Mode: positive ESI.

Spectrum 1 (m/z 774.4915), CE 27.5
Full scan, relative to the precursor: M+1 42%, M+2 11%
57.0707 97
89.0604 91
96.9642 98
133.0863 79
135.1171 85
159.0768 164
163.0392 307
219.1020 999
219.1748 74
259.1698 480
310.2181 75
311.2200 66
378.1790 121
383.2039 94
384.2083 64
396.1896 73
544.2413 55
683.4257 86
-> By mass alone: 159.0768 C6H11N2O3+, 135.1171 C10H15+, 133.0863 C6H13O3+, 89.0604 C4H9O2+. Formula: undetermined. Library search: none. It comes off at 286 s.

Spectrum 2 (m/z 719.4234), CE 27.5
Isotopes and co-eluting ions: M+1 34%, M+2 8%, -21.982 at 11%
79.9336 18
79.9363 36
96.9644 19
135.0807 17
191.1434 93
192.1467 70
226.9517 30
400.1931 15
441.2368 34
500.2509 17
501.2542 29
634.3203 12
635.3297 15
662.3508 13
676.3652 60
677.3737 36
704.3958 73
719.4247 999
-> Tentative composition C40H60N2NaO8+. Another ion of the same compound would help confirm this. It comes off at 290 s.

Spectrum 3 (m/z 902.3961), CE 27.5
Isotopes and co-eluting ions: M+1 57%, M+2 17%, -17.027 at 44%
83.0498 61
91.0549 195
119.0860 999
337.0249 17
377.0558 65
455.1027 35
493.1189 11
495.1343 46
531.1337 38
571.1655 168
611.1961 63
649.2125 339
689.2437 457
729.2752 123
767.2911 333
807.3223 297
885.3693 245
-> Mass differences fit NH3 to 885.3693. Tentative composition C53H62NO8P2+. Another ion of the same compound would help confirm this. Confidence 0.74. It comes off at 296 s.

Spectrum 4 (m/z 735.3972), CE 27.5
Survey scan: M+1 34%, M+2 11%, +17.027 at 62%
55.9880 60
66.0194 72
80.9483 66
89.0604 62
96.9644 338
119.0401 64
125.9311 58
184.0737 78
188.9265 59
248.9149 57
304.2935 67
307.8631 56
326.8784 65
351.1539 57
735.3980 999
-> Tentative composition C40H60KN2O8+. Another ion of the same compound would help confirm this. It comes off at 291 s.

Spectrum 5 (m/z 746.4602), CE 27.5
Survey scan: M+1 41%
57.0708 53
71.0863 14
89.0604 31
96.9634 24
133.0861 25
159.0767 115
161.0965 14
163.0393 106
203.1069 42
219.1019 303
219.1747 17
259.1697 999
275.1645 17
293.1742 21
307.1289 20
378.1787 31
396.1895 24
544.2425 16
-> By mass alone: 159.0767 C6H11N2O3+. Tentative formulas, best first: C40H64N3O10+, score 0.14. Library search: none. It comes off at 306 s.

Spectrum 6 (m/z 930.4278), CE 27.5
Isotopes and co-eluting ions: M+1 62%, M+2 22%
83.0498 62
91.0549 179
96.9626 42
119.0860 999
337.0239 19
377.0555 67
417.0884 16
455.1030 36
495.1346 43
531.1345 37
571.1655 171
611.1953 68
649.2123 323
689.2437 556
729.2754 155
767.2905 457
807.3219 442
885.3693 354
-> Mass differences fit C2H7N to 885.3693. By mass alone: 119.0860 C9H11+, 91.0549 C7H7+, 83.0498 C5H7O+. Formula: undetermined. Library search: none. It comes off at 298 s.

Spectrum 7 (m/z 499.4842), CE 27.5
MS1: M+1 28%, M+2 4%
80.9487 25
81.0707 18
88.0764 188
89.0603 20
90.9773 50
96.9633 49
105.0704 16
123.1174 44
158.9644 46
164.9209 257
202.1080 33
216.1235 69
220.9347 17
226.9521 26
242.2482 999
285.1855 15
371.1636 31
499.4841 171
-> Tentative formulas, best first: C30H63N2O3+, score 0.79. Assuming C30H63N2O3+: fragment formulas: 242.2482 C15H32NO+, 88.0764 C4H10NO+. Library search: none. It comes off at 291 s.

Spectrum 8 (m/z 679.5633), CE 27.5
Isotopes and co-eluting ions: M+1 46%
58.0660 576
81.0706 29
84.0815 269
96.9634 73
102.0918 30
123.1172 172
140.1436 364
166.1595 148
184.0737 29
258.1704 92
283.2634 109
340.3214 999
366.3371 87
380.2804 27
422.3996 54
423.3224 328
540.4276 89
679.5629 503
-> Peaks explained: 340.3214 C21H42NO2+, 58.0660 C3H8N+. C40H75N2O6+; most likely C40H74N2O6 as [M+H]+. No structure assigned. Confidence 0.73. It comes off at 302 s.

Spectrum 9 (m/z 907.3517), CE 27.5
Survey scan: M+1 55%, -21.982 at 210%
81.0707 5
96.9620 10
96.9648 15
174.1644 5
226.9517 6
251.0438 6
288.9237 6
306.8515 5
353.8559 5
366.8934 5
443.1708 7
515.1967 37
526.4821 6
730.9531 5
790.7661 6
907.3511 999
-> Tentative composition C53H58NaO8P2+. Another ion of the same compound would help confirm this. It comes off at 300 s.

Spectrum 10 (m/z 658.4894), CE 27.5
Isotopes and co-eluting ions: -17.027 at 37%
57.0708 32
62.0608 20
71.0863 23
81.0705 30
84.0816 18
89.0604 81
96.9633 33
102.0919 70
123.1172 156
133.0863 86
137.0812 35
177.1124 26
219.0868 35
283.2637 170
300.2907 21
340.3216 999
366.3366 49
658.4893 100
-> Tentative formulas, best first: C36H68NO9+, score 0.63. Assuming C36H68NO9+: assigned ions: 340.3216 C21H42NO2+, 283.2637 C18H35O2+, 123.1172 C9H15+. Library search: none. It comes off at 293 s.

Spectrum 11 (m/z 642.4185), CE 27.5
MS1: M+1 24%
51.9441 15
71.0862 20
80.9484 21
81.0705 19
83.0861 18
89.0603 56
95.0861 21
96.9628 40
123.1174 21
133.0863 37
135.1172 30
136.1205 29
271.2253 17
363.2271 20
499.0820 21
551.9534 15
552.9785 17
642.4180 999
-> By mass alone: 135.1172 C10H15+, 133.0863 C6H13O3+, 123.1174 C9H15+, 95.0861 C7H11+, 89.0603 C4H9O2+. Formula: undetermined. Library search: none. It comes off at 310 s.

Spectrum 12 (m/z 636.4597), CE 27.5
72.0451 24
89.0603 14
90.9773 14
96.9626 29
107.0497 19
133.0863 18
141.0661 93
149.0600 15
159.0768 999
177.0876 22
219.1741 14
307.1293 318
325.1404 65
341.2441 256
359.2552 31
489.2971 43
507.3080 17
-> By mass alone: 159.0768 C6H11N2O3+, 141.0661 C6H9N2O2+. Formula: undetermined. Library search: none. It comes off at 309 s.

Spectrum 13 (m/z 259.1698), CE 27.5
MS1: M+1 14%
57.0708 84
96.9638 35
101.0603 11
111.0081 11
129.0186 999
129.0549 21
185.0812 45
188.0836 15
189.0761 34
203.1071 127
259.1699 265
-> Mass differences fit C4H8 to 203.1071. Formula: undetermined. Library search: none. It comes off at 285 s.

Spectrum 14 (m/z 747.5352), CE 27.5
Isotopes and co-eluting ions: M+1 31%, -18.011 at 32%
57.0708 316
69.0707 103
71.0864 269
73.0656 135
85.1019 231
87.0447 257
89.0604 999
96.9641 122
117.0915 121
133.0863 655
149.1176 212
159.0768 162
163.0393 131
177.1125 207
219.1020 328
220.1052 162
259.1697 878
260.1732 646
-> Reads as multiply charged ion. Another ion of the same compound would help confirm this. Confidence 0.90. It comes off at 305 s.

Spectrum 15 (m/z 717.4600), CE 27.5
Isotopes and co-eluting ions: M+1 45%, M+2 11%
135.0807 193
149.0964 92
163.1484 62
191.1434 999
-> Main product ions: 191.1434 C13H19O+, 135.0807 C9H11O+. [M+NH4]+ of C42H57N3O6, probably Antioxidant TH-1790, Cc1cc(C(C)(C)C)c(O)c(C)c1Cn1c(=O)n(Cc2c(C)cc(C(C)(C)C)c(O)c2C)c(=O)n(Cc2c(C)cc(C(C)(C)C)c(O)c2C)c1=O. Confidence 0.82. It comes off at 292 s.
Possible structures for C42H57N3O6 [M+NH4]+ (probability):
Antioxidant TH-1790, Cc1cc(C(C)(C)C)c(O)c(C)c1Cn1c(=O)n(Cc2c(C)cc(C(C)(C)C)c(O)c2C)c(=O)n(Cc2c(C)cc(C(C)(C)C)c(O)c2C)c1=O (0.82)
not listed (0.18)

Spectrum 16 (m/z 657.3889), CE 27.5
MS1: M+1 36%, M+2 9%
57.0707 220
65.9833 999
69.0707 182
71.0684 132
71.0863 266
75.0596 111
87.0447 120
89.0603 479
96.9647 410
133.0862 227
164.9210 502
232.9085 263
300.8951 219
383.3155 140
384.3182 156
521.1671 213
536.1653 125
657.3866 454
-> By mass alone: 133.0862 C6H13O3+, 89.0603 C4H9O2+, 87.0447 C4H7O2+. Formula: undetermined. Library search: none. It comes off at 310 s.

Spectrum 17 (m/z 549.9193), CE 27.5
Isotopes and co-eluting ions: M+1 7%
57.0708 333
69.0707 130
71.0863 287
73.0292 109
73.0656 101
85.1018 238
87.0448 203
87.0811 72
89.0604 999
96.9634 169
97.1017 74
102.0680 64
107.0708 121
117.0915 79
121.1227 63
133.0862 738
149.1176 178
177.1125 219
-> By mass alone: 149.1176 C7H17O3+, 133.0862 C6H13O3+, 89.0604 C4H9O2+, 87.0448 C4H7O2+, 85.1018 C6H13+. Formula: undetermined. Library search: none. It comes off at 299 s.

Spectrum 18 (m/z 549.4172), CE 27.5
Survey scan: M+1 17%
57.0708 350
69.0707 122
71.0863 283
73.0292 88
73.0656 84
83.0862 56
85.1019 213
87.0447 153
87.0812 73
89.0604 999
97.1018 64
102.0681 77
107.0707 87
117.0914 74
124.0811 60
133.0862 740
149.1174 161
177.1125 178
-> By mass alone: 149.1174 C7H17O3+, 133.0862 C6H13O3+, 89.0604 C4H9O2+, 87.0447 C4H7O2+, 85.1019 C6H13+. Formula: undetermined. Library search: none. It comes off at 298 s.

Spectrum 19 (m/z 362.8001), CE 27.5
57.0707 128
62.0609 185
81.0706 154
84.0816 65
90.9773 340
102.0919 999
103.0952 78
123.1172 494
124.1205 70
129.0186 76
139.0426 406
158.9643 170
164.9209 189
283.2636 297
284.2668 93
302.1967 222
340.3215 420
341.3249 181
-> By mass alone: 129.0186 C5H5O4+, 123.1172 C9H15+, 102.0919 C5H12NO+, 84.0816 C5H10N+, 81.0706 C6H9+. Formula: undetermined. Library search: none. The spectrum may be mixed. It comes off at 297 s.

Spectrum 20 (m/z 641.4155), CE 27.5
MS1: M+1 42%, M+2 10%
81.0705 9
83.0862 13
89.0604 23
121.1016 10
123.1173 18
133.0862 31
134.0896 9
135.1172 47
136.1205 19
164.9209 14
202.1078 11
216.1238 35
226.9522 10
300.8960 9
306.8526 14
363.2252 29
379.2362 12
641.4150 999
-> By mass alone: 135.1172 C10H15+, 133.0862 C6H13O3+, 123.1173 C9H15+, 89.0604 C4H9O2+, 83.0862 C6H11+. Formula: undetermined. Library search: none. It comes off at 309 s.

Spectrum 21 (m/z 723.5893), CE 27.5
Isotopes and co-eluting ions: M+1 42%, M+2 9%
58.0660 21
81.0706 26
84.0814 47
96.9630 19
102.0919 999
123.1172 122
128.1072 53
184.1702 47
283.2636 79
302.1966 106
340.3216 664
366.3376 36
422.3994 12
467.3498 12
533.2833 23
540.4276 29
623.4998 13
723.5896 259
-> Assigned ions: 340.3216 C21H42NO2+, 302.1966 C15H28NO5+, 123.1172 C9H15+, 102.0919 C5H12NO+. Tentative composition C42H79N2O7+. Confidence 0.76. It comes off at 297 s.

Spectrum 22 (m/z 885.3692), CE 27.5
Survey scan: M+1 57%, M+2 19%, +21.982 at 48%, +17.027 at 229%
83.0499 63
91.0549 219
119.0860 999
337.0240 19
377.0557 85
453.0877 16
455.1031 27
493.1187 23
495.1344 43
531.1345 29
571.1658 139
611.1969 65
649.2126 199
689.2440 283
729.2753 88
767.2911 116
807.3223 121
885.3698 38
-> Mass differences fit C6H6 to 807.3223. Peaks explained: 689.2440 C38H43O8P2+, 119.0860 C9H11+. Tentatively CC(C)(c1ccccc1)c1ccc(OP2(=O)OCC3(CO2)COP(=O)(Oc2ccc(C(C)(C)c4ccccc4)cc2C(C)(C)c2ccccc2)OC3)c(C(C)(C)c2ccccc2)c1 (C53H58O8P2, [M+H]+). Confidence 0.57. It comes off at 298 s.
Possible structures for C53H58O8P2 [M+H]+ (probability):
CC(C)(c1ccccc1)c1ccc(OP2(=O)OCC3(CO2)COP(=O)(Oc2ccc(C(C)(C)c4ccccc4)cc2C(C)(C)c2ccccc2)OC3)c(C(C)(C)c2ccccc2)c1 (0.57)
not listed (0.43)

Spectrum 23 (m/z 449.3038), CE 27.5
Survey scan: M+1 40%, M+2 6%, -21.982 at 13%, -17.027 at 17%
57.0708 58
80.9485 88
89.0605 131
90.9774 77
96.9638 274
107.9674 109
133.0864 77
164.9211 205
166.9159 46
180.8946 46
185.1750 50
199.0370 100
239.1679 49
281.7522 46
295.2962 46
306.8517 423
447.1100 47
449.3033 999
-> By mass alone: 133.0864 C6H13O3+, 89.0605 C4H9O2+. Formula: undetermined. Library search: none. It comes off at 294 s.

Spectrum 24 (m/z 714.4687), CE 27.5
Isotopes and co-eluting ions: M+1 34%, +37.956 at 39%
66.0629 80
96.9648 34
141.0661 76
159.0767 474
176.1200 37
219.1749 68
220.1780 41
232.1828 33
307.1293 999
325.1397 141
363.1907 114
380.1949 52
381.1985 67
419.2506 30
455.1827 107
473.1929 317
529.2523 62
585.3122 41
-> Assigned ions: 473.1929 C24H29N2O8+, 325.1397 C15H21N2O6+, 307.1293 C15H19N2O5+, 219.1749 C15H23O+, 159.0767 C6H11N2O3+, 141.0661 C6H9N2O2+. [M+NH4]+ of C40H60N2O8, probably Antioxidant 697, CC(C)(C)c1cc(CCC(=O)OCCNC(=O)C(=O)NCCOC(=O)CCc2cc(C(C)(C)C)c(O)c(C(C)(C)C)c2)cc(C(C)(C)C)c1O. Likely class: Carboxylic acids and derivatives. Confidence 0.83. It comes off at 303 s.
Possible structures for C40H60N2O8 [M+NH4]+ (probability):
Antioxidant 697, CC(C)(C)c1cc(CCC(=O)OCCNC(=O)C(=O)NCCOC(=O)CCc2cc(C(C)(C)C)c(O)c(C(C)(C)C)c2)cc(C(C)(C)C)c1O (0.83)
not listed (0.17)

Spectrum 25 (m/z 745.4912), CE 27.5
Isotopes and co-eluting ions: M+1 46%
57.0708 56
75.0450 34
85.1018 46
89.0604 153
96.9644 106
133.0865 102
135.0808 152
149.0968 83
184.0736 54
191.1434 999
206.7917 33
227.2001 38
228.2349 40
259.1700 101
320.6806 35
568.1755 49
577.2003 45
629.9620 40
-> By mass alone: 149.0968 C10H13O+, 135.0808 C9H11O+, 133.0865 C6H13O3+, 89.0604 C4H9O2+. Tentative formulas, best first: C43H69O10+, score 0.34. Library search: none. It comes off at 293 s.

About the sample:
Sample origin: Homo sapiens
MS platform: Thermo Q Exactive Orbitrap
Extract: acetonitrile phase (polar lipids)
Material: adipose tissue
Clinical group: healthy
Sample: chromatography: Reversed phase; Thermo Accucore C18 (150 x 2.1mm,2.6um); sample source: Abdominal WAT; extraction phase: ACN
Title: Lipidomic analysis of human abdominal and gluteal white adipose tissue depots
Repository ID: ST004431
